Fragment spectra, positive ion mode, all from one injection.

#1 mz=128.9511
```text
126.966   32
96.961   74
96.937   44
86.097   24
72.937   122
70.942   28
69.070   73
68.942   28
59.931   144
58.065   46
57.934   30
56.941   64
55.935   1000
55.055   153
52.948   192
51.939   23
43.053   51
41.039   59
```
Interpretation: Reads as inorganic or metal-containing ion.

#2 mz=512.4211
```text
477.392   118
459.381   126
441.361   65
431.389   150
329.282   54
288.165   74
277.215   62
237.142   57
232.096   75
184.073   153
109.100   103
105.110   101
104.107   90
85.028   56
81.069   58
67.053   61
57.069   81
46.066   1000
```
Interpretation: Low-mass fragments fit 104.107 C5H14NO+, 85.028 C4H5O2+, 57.069 C4H9+, 46.066 C2H8N+.

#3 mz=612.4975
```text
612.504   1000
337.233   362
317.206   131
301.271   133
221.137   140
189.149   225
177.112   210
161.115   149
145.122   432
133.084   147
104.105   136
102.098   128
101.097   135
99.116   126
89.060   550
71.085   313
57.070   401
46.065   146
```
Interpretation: Low-mass fragments fit 99.116 C7H15+, 89.060 C4H9O2+, 71.085 C5H11+, 57.070 C4H9+, 46.065 C2H8N+. Often a marker: 89.060 (polyethylene glycol unit); isomers are possible.

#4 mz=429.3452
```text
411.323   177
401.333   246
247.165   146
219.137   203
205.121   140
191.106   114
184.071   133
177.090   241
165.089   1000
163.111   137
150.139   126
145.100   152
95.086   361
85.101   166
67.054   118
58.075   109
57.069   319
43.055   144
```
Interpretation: Low-mass fragments fit 95.086 C7H11+, 85.101 C6H13+, 67.054 C5H7+, 57.069 C4H9+, 43.055 C3H7+.

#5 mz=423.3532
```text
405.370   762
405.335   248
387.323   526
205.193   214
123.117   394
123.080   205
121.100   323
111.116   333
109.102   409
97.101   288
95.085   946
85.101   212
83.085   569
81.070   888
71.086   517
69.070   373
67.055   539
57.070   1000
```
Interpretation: Low-mass fragments fit 123.117 C9H15+, 111.116 C8H15+, 97.101 C7H13+, 95.085 C7H11+, 85.101 C6H13+, 83.085 C6H11+, 81.070 C6H9+, 71.086 C5H11+, 69.070 C5H9+, 67.055 C5H7+, 57.070 C4H9+.

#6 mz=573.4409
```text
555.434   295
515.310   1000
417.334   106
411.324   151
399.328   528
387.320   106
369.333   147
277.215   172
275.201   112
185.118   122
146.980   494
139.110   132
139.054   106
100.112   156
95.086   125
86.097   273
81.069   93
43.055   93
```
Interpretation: Low-mass fragments fit 100.112 C6H14N+, 95.086 C7H11+, 86.097 C5H12N+, 43.055 C3H7+. Often a marker: 86.097 (leucine or isoleucine immonium); isomers are possible.

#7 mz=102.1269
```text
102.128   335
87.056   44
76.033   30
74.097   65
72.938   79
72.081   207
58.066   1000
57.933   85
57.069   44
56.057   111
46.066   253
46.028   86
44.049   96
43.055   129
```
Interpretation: [M+H]+ of C6H15N, probably Triethylamine, CCN(CC)CC. Likely class: Organonitrogen compounds.
Chance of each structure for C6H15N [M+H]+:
- Triethylamine, CCN(CC)CC (0.78)
- something else (0.22)
Fragment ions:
- 43.055 = C3H7+
- 44.049 = C2H6N+
- 46.066 = C2H8N+
- 57.069 = C4H9+
- 58.066 = C3H8N+
- 72.081 = C4H10N+
- 74.097 = C4H12N+
- 102.128 = precursor

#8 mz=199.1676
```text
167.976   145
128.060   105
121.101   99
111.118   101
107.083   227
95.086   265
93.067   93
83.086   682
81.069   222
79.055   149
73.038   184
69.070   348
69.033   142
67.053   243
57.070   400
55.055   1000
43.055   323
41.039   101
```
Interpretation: Low-mass fragments fit 81.069 C6H9+, 57.070 C4H9+, 41.039 C3H5+.

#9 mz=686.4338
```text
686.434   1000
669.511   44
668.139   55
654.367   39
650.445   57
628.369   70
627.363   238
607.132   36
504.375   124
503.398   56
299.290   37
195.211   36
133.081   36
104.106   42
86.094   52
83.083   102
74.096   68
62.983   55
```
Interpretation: Low-mass fragments fit 104.106 C5H14NO+, 74.096 C4H12N+. Often a marker: 104.106 (choline); isomers are possible.

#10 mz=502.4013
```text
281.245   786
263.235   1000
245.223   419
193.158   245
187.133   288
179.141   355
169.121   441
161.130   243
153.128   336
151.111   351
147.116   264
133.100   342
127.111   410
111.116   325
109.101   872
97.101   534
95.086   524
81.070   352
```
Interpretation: Low-mass fragments fit 153.128 C10H17O+, 111.116 C8H15+, 109.101 C8H13+, 97.101 C7H13+, 95.086 C7H11+, 81.070 C6H9+. Ranked ion formulas (unconfirmed): C30H52N3O3+, score 0.19.

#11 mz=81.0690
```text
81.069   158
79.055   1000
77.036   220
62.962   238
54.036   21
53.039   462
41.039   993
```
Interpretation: The ion at 41.039 would be the monomer if this is a proton-bound dimer. Low-mass fragments fit 79.055 C6H7+, 53.039 C4H5+, 41.039 C3H5+.

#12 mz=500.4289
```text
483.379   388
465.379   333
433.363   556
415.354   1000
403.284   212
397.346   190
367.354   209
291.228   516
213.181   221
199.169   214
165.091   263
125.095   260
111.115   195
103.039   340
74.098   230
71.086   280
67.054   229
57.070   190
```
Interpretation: Low-mass fragments fit 103.039 C4H7O3+, 71.086 C5H11+, 67.054 C5H7+, 57.070 C4H9+.

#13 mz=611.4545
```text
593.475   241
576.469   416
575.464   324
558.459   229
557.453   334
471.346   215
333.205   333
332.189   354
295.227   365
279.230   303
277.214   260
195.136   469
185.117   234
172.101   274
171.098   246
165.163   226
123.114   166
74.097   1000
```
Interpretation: Low-mass fragments fit 74.097 C4H12N+.

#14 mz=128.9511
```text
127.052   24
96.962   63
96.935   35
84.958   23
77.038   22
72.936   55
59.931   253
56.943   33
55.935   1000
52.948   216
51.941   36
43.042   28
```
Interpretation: Reads as inorganic or metal-containing ion.

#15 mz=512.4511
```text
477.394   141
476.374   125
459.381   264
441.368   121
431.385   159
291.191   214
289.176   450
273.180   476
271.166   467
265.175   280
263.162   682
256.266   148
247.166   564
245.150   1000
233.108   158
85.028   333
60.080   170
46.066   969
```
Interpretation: Low-mass fragments fit 85.028 C4H5O2+, 60.080 C3H10N+, 46.066 C2H8N+. Often a marker: 85.028 (the acylcarnitine marker); isomers are possible.

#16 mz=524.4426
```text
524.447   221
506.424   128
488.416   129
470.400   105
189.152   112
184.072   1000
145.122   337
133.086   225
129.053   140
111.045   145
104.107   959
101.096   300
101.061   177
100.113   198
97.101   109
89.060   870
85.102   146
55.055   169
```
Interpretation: Low-mass fragments fit 111.045 C6H7O2+, 104.107 C5H14NO+, 100.113 C6H14N+, 97.101 C7H13+, 89.060 C4H9O2+, 85.102 C6H13+, 55.055 C4H7+. Often a marker: 104.107 (choline), 89.060 (polyethylene glycol unit); isomers are possible.

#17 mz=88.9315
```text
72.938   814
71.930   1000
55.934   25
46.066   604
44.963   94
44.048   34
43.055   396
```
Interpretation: Likely iron adduct ion: FeHO2+.

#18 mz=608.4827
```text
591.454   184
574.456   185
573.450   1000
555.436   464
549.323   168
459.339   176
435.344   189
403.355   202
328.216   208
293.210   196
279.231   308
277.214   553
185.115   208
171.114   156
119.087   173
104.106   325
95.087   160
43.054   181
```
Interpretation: Losses from the precursor: NH3 to 591.454. Low-mass fragments fit 104.106 C5H14NO+, 43.054 C3H7+. Often a marker: 104.106 (choline); isomers are possible.

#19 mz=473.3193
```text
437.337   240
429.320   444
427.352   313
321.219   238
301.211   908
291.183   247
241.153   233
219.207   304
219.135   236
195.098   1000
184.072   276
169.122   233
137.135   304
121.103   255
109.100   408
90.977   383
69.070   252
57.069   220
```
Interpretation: Low-mass fragments fit 109.100 C8H13+, 69.070 C5H9+, 57.069 C4H9+.

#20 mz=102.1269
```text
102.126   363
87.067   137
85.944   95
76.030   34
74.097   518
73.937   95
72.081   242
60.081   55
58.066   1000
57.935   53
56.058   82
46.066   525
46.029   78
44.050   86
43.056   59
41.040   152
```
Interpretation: [M+H]+ of C6H15N, probably Triethylamine, CCN(CC)CC. Likely class: Organonitrogen compounds.
Chance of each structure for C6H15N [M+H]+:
- Triethylamine, CCN(CC)CC (0.79)
- something else (0.21)
Fragment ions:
- 44.050 = C2H6N+
- 46.066 = C2H8N+
- 58.066 = C3H8N+
- 60.081 = C3H10N+
- 72.081 = C4H10N+
- 74.097 = C4H12N+

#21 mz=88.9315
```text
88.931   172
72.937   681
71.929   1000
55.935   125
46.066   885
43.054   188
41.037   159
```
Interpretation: Likely iron adduct ion: FeHO2+.

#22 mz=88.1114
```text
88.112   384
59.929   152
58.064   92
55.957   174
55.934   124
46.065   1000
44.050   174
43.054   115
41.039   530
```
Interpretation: Ion C5H14N+, likely [M+H]+ of C5H13N; structure open. Likely class: Organonitrogen compounds.
Fragment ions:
- 41.039 = C3H5+
- 43.054 = C3H7+
- 44.050 = C2H6N+
- 46.065 = C2H8N+
- 58.064 = C3H8N+
- 88.112 = precursor

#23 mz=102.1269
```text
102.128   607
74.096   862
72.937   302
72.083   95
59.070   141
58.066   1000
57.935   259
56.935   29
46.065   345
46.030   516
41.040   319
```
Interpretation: Tentative composition C6H16N+. The call may need more than this one scan.
Chance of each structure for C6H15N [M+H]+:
- Triethylamine, CCN(CC)CC (0.50)
- something else (0.50)
Fragment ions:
- 46.065 = C2H8N+
- 58.066 = C3H8N+
- 74.096 = C4H12N+
- 102.128 = precursor

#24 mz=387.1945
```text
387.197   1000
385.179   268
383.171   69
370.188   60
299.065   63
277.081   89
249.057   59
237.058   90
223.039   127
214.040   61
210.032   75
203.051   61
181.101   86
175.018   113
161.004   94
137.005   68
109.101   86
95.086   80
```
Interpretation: Low-mass fragments fit 109.101 C8H13+, 95.086 C7H11+.

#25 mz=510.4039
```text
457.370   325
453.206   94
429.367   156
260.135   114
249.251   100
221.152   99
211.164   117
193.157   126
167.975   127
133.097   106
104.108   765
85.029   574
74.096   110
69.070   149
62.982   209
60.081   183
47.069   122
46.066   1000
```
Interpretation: Low-mass fragments fit 104.108 C5H14NO+, 85.029 C4H5O2+, 74.096 C4H12N+, 69.070 C5H9+, 60.081 C3H10N+, 46.066 C2H8N+. Often a marker: 104.108 (choline), 85.029 (the acylcarnitine marker); isomers are possible.

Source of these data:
Sample origin: Homo sapiens
Instrument: 6545 Q-TOF LC/MS
Data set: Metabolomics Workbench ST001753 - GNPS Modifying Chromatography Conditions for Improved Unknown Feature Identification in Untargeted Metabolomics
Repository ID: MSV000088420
